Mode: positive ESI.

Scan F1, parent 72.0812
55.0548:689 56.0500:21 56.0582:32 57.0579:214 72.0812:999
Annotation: Best ion formula, uncertain: C4H10N+. It comes off at 2.1 min.
Fragment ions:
- 72.0812 = C4H10N+ (precursor)
- 55.0548 = C4H7+ (loss of NH3)

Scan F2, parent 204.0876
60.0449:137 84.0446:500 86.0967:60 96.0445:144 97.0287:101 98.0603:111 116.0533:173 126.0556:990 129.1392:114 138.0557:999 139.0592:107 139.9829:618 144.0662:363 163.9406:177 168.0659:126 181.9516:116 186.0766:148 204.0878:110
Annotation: Tentatively N-acetylglucosamine, CC(=O)NC1C(O)OC(CO)C(O)C1O or a related isomer (C8H15NO6, [M+H-H2O]+). It comes off at 2.1 min.
Fragment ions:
- 204.0878 = C8H14NO5+ (precursor)
- 186.0766 = C8H12NO4+ (loss of H2O)
- 168.0659 = C8H10NO3+ (loss of 2 H2O)
- 144.0662 = C6H10NO3+ (loss of C2H4O2)
- 138.0557 = C7H8NO2+ (loss of CH6O3)
- 126.0556 = C6H8NO2+ (loss of C2H6O3)
- 98.0603 = C5H8NO+ (loss of C3H6O4)
- 97.0287 = C5H5O2+ (loss of C3H9NO3)
- 96.0445 = C5H6NO+ (loss of C3H8O4)
- 86.0967 = C5H12N+ (loss of C3H2O5)
- 84.0446 = C4H6NO+ (loss of C4H8O4)
- 60.0449 = C2H6NO+ (loss of C6H8O4)
Structure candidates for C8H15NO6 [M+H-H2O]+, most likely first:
- N-acetylglucosamine, CC(=O)NC1C(O)OC(CO)C(O)C1O 17%
- N-Acetyl-D-Mannosamine, CC(=O)NC(C=O)C(O)C(O)C(O)CO 6%
- other 77%

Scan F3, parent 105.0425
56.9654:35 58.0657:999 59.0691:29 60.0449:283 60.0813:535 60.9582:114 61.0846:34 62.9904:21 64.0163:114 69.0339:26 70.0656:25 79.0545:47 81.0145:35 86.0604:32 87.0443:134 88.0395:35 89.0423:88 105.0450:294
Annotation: Composition C4H6N2Na+; not identified further. This ion alone may not settle the call. It comes off at 2.1 min.

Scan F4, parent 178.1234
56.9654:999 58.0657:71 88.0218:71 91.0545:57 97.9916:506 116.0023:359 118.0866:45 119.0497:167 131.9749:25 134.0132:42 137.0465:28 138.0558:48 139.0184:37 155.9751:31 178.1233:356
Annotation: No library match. No confident formula. Mass differences fit C3H9N to 119.0497. Fragments with one fitting formula: 91.0545 C7H7+, 58.0657 C3H8N+. It comes off at 2.1 min.

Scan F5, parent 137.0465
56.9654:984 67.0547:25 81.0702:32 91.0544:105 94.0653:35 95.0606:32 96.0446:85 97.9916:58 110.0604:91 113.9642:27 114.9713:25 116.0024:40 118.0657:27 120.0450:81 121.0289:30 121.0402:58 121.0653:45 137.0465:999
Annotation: Best ion formula, uncertain: C5H5N4O+. This scan alone may not settle the call. It comes off at 2.2 min.

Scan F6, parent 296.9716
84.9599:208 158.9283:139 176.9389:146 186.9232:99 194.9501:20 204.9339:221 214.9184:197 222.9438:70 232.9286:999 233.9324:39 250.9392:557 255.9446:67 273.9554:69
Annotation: Likely inorganic or metal-containing ion. It comes off at 2.2 min.

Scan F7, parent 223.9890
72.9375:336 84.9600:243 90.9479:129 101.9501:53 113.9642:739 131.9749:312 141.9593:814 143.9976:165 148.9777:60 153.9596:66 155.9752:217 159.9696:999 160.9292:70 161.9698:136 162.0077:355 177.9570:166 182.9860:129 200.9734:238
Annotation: Likely inorganic or metal-containing ion. It comes off at 2.2 min.

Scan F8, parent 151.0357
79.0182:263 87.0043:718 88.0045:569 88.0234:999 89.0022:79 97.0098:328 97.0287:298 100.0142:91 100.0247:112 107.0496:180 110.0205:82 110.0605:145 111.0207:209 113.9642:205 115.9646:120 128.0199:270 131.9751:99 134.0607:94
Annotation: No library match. No confident formula. Fragments with one fitting formula: 97.0287 C5H5O2+. It comes off at 2.2 min.

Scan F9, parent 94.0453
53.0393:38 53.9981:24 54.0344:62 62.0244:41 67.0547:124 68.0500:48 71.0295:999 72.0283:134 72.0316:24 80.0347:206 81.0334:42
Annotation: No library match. No confident formula. It comes off at 2.2 min.

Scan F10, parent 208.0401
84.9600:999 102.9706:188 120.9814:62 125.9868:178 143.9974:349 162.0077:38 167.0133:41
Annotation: Reads as calcium adduct ion (CaC7H10N3O2+). It comes off at 2.3 min.

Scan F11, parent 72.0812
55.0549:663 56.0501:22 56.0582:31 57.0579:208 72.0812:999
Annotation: Best ion formula, uncertain: C4H10N+. It comes off at 2.3 min.
Fragment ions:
- 72.0812 = C4H10N+ (precursor)
- 55.0549 = C4H7+ (loss of NH3)

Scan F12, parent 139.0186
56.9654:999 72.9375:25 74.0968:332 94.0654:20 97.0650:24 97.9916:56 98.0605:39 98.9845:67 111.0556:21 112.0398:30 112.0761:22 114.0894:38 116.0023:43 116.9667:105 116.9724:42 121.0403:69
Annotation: Likely inorganic or metal-containing ion. This scan alone may not settle the call. It comes off at 2.3 min.

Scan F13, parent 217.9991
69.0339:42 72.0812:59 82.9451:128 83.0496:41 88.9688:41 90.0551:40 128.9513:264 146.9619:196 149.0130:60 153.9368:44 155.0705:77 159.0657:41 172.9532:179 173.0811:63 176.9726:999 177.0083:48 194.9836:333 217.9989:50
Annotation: Likely inorganic or metal-containing ion. It comes off at 2.3 min.

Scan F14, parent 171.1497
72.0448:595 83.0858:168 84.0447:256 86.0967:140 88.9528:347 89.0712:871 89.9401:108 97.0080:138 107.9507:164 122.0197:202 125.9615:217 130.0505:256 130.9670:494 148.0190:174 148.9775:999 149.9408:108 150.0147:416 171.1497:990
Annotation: Composition C9H19N2O+; not identified further. Some main peaks are unassigned, so the spectrum may be mixed. It comes off at 2.4 min.

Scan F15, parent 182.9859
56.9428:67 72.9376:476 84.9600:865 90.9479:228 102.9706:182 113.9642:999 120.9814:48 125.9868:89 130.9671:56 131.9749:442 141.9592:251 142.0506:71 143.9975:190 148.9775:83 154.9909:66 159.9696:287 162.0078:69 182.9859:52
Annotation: Likely inorganic or metal-containing ion. It comes off at 2.4 min.

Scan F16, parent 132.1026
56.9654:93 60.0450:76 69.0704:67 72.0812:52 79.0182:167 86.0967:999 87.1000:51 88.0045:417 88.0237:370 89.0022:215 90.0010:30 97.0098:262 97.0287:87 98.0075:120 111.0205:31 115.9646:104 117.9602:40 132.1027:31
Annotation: Ion C6H14NO2+, likely [M+H]+ of C6H13NO2; structure open. Some main peaks are unassigned, so the spectrum may be mixed. It comes off at 2.4 min.

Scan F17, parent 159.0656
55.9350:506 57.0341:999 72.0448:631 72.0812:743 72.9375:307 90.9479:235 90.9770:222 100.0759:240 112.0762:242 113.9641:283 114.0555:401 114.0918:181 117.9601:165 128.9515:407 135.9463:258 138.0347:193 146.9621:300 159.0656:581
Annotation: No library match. No confident formula. Fragments with one fitting formula: 114.0555 C5H8NO2+, 57.0341 C3H5O+. It comes off at 2.4 min.

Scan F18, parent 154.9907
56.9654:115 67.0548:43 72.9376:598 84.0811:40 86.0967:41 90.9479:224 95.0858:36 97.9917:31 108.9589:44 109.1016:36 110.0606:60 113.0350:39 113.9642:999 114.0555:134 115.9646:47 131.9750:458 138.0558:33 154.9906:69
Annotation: Likely inorganic or metal-containing ion. It comes off at 2.4 min.

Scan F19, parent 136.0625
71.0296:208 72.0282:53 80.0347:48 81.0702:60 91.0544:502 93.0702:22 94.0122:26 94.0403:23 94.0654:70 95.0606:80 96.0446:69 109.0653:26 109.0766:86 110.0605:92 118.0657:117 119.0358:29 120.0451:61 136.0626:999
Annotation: Best ion formula, uncertain: C5H6N5+. It comes off at 2.4 min.

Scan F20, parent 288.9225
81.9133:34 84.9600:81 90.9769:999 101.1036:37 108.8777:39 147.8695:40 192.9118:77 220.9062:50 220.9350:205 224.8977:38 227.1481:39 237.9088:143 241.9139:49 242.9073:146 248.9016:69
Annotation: Likely inorganic or metal-containing ion. It comes off at 2.5 min.

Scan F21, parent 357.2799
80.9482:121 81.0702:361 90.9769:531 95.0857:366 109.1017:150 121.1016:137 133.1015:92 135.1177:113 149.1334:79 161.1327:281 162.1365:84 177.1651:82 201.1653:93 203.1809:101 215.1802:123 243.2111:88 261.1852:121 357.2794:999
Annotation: Best ion formula, uncertain: C24H37O2+. It comes off at 2.5 min.
Fragment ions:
- 357.2794 = C24H37O2+ (precursor)
- 261.1852 = C17H25O2+ (loss of C7H12)
- 243.2111 = C18H27+ (loss of C6H10O2)
- 215.1802 = C16H23+ (loss of C8H14O2)
- 203.1809 = C15H23+ (loss of C9H14O2)
- 201.1653 = C15H21+ (loss of C9H16O2)
- 177.1651 = C13H21+ (loss of C11H16O2)
- 161.1327 = C12H17+ (loss of C12H20O2)
- 149.1334 = C11H17+
- 135.1177 = C10H15+
- 133.1015 = C10H13+
- 121.1016 = C9H13+
- 109.1017 = C8H13+
- 95.0857 = C7H11+
- 81.0702 = C6H9+

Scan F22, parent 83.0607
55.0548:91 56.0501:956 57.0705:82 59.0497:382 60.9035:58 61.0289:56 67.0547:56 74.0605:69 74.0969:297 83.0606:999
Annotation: [M+H]+ of C4H6N2; best candidate, uncertain: Fomepizole, Cc1cn[nH]c1. It comes off at 2.5 min.
Fragment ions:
- 83.0606 = C4H7N2+ (precursor)
- 56.0501 = C3H6N+ (loss of HCN)
Structure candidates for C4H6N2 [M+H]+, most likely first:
- Fomepizole, Cc1cn[nH]c1 63%
- 4-methylimidazole, Cc1cnc[nH]1 6%
- other 31%

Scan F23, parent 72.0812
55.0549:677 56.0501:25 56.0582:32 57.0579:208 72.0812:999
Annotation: Best ion formula, uncertain: C4H10N+. It comes off at 2.5 min.
Fragment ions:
- 72.0812 = C4H10N+ (precursor)
- 55.0549 = C4H7+ (loss of NH3)

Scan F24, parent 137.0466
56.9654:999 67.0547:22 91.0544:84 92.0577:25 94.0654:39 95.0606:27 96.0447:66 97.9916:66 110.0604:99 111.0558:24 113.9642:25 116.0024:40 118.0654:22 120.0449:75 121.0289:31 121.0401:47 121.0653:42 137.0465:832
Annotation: Best ion formula, uncertain: C5H5N4O+. This scan alone may not settle the call. Some main peaks are unassigned, so the spectrum may be mixed. It comes off at 2.5 min.

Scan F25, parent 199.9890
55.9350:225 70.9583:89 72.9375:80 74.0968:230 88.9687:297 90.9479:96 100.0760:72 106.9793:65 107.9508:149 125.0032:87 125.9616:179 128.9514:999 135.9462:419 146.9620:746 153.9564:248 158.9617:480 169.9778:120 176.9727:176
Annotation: Likely inorganic or metal-containing ion. It comes off at 2.6 min.

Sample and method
Organism: Mus musculus
Instrument: Q-Exactive
Sample: genotype: Apoe knockout; material: feces
Study: ApoEKO IHC mousegut
MassIVE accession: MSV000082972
